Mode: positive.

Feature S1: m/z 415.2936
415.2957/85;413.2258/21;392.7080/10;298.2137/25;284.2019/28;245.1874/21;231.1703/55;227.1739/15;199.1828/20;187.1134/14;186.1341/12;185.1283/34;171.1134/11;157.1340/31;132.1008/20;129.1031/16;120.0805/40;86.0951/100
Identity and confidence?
Fragments with one fitting formula: 129.1031 C6H13N2O+, 120.0805 C8H10N+. Commonly read as 120.0805 (phenylalanine immonium), though other structures fit. Observed at 3.1 min.

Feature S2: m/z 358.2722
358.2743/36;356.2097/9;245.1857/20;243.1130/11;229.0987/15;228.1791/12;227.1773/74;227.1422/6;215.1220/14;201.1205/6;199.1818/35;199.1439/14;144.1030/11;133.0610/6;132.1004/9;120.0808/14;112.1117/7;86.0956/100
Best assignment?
The ion is C18H36N3O4+. A better scan would help confirm this. (p = 0.91). Observed at 3.1 min.
Annotated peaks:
- 86.0956: C5H12N+
- 112.1117: C7H14N+
- 120.0808: C8H10N+
- 133.0610: C4H9N2O3+
- 144.1030: C7H14NO2+
- 199.1439: C10H19N2O2+
- 199.1818: C11H23N2O+
- 245.1857: C12H25N2O3+
- 358.2743: C18H36N3O4+ precursor
Ranked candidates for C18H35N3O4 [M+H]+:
- Leu-leu-leu, CC(C)CC(N)C(=O)NC(CC(C)C)C(=O)NC(CC(C)C)C(=O)O, p=0.12
- Ile-Ile-Ile, CCC(C)C(N)C(=O)NC(C(=O)NC(C(=O)O)C(C)CC)C(C)CC, p=0.09
- Leu-Ile-Ile, CCC(C)C(NC(=O)C(NC(=O)C(N)CC(C)C)C(C)CC)C(=O)O, p=0.05
- Leu-Ile-Leu, CCC(C)C(NC(=O)C(N)CC(C)C)C(=O)NC(CC(C)C)C(=O)O, p=0.04
- Ile-Ile-Leu, CCC(C)C(N)C(=O)NC(C(=O)NC(CC(C)C)C(=O)O)C(C)CC, p=0.04
- none of these, p=0.66

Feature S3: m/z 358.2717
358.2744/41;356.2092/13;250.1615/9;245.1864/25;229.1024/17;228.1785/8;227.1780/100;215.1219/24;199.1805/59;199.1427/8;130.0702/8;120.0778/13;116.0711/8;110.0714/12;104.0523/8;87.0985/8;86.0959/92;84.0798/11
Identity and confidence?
Likely formula C18H35N3O4 ([M+H]+, ion C18H36N3O4+). A better scan would help confirm this. (p = 0.92). Observed at 3.1 min.
Annotated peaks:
- 86.0959: C5H12N+
- 110.0714: C5H8N3+
- 116.0711: C5H10NO2+
- 120.0778: C3H10N3O2+
- 199.1805: C11H23N2O+
- 245.1864: C12H25N2O3+
- 358.2744: C18H36N3O4+ precursor
Ranked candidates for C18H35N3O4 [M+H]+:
- Leu-leu-leu, CC(C)CC(N)C(=O)NC(CC(C)C)C(=O)NC(CC(C)C)C(=O)O, p=0.06
- Ile-Ile-Ile, CCC(C)C(N)C(=O)NC(C(=O)NC(C(=O)O)C(C)CC)C(C)CC, p=0.04
- none of these, p=0.90

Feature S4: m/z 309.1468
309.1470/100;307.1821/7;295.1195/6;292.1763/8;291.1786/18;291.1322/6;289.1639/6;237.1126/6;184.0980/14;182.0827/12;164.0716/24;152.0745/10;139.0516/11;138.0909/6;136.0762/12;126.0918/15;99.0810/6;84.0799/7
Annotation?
Tentative composition C15H21N2O5+. This spectrum alone may not be enough to confirm it. Observed at 3.1 min.

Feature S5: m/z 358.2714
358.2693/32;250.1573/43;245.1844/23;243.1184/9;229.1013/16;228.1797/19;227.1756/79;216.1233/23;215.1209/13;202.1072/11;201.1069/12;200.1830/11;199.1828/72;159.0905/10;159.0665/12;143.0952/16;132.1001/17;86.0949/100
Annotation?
The ion is C18H36N3O4+. A better scan would help confirm this. Observed at 3.2 min.

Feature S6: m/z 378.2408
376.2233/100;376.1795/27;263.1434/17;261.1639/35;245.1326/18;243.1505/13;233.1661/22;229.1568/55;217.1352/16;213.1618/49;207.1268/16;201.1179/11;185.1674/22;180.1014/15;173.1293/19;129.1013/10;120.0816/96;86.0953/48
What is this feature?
Likely formula C20H31N3O4 ([M+H]+, ion C20H32N3O4+). Observed at 3.2 min.

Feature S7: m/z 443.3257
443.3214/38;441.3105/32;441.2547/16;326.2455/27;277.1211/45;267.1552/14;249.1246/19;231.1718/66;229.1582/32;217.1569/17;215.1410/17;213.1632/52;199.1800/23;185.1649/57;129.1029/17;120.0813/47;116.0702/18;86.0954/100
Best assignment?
Likely formula C22H42N4O5 ([M+H]+, ion C22H43N4O5+). (p = 0.94). Observed at 3.2 min.
Annotated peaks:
- 116.0702: C5H10NO2+
- 120.0813: C8H10N+
- 129.1029: C6H13N2O+
- 185.1649: C10H21N2O+
- 199.1800: C11H23N2O+
- 213.1632: C16H21+
- 215.1410: C13H17N3+•
- 217.1569: C13H19N3+•
- 229.1582: C16H21O+
- 231.1718: C11H23N2O3+
- 326.2455: C17H32N3O3+
- 443.3214: C22H43N4O5+ precursor

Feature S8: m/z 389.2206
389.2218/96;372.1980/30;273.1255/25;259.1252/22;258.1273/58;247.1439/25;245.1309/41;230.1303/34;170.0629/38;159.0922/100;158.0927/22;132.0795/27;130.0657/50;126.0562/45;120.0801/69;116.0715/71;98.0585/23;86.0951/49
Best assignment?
Likely formula C20H28N4O4 ([M+H]+, ion C20H29N4O4+). A better scan would help confirm this. (p = 0.76). Observed at 3.2 min.
Annotated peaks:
- 116.0715: C5H10NO2+
- 120.0801: C8H10N+
- 130.0657: C9H8N+
- 158.0927: C6H12N3O2+
- 159.0922: C10H11N2+
- 247.1439: C14H19N2O2+
- 258.1273: C19H16N+
- 273.1255: C15H17N2O3+
- 389.2218: C20H29N4O4+ precursor
Ranked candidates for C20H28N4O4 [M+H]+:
- CCC(C)C(NC(=O)C(C)NC(=O)C(N)Cc1c[nH]c2ccccc12)C(=O)O, p=0.10
- CC(C)CC(NC(=O)C(C)NC(=O)C(N)Cc1c[nH]c2ccccc12)C(=O)O, p=0.04
- none of these, p=0.86

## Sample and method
Sample origin: Mus musculus
Acquired on: maXis
Strain: C57Bl/6
Antibiotics: none
Material: feces
Time: 11 months
Genotype: Iga knockout
Treatment: high-fat diet
Method: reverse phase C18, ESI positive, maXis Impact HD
Extract: ethanol-water (9:1)
Health: obese no IgA
Title: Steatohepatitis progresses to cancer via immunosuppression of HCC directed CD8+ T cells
